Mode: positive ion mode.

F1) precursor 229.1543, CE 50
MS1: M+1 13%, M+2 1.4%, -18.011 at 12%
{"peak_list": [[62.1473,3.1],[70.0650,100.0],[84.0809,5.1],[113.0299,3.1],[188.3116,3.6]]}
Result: Ion formula probably C11H21N2O3+. (p = 0.69). Retention time: 14.5 min.
Peak assignments: 84.0809 C5H10N+; 70.0650 C4H8N+

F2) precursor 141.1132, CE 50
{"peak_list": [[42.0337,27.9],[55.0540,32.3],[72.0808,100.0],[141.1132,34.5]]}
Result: Ion C6H13N4+, likely [M+H]+ of C6H12N4; structure open. (p = 0.90) The spectrum may be mixed. Retention time: 14.5 min.
Peak assignments: 141.1132 precursor; 72.0808 C4H10N+; 55.0540 C4H7+; 42.0337 C2H4N+

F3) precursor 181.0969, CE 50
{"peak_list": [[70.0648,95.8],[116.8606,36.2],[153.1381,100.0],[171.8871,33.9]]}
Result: Ion formula probably C9H13N2O2+. This scan alone may not settle the call. The spectrum may be mixed. Retention time: 14.5 min.

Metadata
Acquired on: Thermo Orbitrap Exploris 240
Sample: run type: blank; material: Bacterial cells
Dataset: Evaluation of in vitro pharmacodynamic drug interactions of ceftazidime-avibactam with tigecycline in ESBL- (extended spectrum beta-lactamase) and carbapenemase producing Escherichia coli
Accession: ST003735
